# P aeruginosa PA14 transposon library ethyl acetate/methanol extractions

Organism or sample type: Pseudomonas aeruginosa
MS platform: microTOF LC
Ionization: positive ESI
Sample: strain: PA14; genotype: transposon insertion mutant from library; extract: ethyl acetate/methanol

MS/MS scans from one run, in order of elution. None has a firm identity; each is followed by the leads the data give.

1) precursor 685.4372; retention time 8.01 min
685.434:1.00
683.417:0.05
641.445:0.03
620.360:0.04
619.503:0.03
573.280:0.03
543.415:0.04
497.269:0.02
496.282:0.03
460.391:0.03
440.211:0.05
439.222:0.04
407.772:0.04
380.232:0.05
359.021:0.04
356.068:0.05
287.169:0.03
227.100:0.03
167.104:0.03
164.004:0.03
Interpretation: Mass differences fit CO2 to 641.445. Tentative composition C42H63NaO4P+. Another ion of the same compound would help confirm this.

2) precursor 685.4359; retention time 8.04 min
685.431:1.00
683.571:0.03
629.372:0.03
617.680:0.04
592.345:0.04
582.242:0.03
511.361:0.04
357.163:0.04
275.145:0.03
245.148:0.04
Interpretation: Mass differences fit C4H8 to 629.372. Ion formula C42H63NaO4P+; adduct and structure open. Another ion of the same compound would help confirm this.

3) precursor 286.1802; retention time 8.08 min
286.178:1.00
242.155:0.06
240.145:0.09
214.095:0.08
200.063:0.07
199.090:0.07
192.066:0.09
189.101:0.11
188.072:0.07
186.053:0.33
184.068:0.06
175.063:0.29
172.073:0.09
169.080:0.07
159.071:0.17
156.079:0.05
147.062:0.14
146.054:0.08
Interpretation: Tentative composition C18H24NO2+. This scan alone may not settle the call.

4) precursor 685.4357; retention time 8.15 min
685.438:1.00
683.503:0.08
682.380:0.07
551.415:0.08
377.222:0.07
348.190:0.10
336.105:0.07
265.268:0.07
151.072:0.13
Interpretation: Tentative composition C42H63NaO4P+. Another ion of the same compound would help confirm this.

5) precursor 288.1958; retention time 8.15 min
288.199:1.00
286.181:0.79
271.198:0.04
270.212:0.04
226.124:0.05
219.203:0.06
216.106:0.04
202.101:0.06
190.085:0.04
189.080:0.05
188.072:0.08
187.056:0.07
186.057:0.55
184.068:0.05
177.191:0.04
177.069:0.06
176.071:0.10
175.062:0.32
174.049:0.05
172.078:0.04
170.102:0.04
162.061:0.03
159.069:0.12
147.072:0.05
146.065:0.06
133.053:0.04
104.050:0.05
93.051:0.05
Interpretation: Assigned ions: 226.124 C15H16NO+, 190.085 C11H12NO2+, 188.072 C11H10NO2+, 176.071 C10H10NO2+, 104.050 C7H6N+. Ion formula C18H26NO2+; adduct and structure open.

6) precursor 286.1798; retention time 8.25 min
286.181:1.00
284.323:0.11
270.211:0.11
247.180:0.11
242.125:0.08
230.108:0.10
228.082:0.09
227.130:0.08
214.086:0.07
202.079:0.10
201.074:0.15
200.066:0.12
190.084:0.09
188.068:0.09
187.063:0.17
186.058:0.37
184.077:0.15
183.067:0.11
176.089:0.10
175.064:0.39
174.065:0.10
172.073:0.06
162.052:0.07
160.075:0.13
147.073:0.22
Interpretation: Assigned ions: 214.086 C13H12NO2+, 190.084 C11H12NO2+, 184.077 C12H10NO+, 160.075 C10H10NO+. [M+H]+ of C18H23NO2; best candidate, uncertain: 1-hydroxy-2-(non-1-en-1-yl)quinolin-4-one, CCCCCCCC=Cc1cc(=O)c2ccccc2n1O.

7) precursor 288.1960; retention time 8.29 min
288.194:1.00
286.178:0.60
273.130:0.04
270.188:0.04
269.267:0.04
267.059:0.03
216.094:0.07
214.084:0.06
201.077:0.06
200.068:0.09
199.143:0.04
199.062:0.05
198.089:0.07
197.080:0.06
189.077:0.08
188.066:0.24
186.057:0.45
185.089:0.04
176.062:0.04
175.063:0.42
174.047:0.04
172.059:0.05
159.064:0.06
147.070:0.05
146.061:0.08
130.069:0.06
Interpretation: Tentative composition C18H26NO2+. This scan alone may not settle the call.

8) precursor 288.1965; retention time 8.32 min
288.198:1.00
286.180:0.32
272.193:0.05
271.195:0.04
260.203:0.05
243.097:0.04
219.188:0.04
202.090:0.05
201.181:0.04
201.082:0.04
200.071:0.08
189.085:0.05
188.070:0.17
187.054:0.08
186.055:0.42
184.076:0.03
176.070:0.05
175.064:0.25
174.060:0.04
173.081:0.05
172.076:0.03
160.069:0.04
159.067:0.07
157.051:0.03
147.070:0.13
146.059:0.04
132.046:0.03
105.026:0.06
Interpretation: Mass differences fit CO to 260.203. Tentative composition C18H26NO2+. This scan alone may not settle the call.

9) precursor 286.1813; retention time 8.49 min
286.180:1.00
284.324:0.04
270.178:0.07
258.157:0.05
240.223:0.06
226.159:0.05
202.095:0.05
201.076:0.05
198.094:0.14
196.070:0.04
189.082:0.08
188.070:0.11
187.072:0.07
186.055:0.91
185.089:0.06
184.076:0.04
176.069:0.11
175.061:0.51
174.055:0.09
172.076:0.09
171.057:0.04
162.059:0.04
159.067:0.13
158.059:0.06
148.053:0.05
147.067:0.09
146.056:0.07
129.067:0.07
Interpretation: Fragments: 188.070 C11H10NO2+, 186.055 C11H8NO2+, 176.069 C10H10NO2+, 174.055 C10H8NO2+, 172.076 C11H10NO+, 158.059 C10H8NO+. Tentative composition C18H24NO2+.
Candidates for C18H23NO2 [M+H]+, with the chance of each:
0.19 1-hydroxy-2-(non-1-en-1-yl)quinolin-4-one, CCCCCCCC=Cc1cc(=O)c2ccccc2n1O
0.08 1-hydroxy-2-[(E)-non-2-enyl]quinolin-4-one, CCCCCCC=CCc1cc(=O)c2ccccc2n1O
0.73 other

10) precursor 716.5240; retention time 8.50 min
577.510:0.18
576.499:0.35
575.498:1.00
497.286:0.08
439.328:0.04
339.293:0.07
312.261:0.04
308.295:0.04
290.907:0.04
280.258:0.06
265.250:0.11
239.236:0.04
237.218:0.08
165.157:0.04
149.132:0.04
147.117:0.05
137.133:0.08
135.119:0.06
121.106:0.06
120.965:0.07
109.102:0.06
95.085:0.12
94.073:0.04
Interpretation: Mass differences fit C2H8NO4P to 575.498. Assigned ions: 265.250 C18H33O+, 137.133 C10H17+, 95.085 C7H11+. Likely the lipid PE 34:2 (C39H74NO8P, [M+H]+).

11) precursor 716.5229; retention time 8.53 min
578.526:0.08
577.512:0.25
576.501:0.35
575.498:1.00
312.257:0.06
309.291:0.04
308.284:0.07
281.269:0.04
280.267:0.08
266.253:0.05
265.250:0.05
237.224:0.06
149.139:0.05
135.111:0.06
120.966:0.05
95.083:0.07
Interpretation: Mass differences fit C2H8NO4P to 575.498. Ion C39H75NO8P+, likely [M+H]+ of C39H74NO8P; structure open. Likely class: Glycerophospholipids. This scan alone may not settle the call.

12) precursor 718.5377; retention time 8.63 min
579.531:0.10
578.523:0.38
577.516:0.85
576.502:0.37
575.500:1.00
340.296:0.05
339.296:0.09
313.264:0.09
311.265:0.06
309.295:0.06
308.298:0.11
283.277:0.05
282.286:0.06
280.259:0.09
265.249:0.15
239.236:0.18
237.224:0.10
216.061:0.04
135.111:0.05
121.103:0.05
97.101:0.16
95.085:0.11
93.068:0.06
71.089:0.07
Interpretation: Mass differences fit C2H8NO4P to 577.516. Assigned ions: 578.523 C33H73NO4P+, 239.236 C16H31O+. Likely the lipid PE 34:1 (C39H76NO8P, [M+H]+).

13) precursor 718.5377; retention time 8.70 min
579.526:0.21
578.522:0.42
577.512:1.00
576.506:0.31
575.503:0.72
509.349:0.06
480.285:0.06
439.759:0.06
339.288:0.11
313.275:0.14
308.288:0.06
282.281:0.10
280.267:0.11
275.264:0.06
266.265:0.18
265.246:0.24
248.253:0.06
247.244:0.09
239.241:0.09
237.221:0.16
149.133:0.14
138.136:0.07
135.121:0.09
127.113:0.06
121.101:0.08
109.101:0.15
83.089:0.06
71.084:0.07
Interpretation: Mass differences fit C2H8NO4P to 577.512. A weak lead: PE 34:1, C39H76NO8P, [M+H]+. This scan alone may not settle the call.
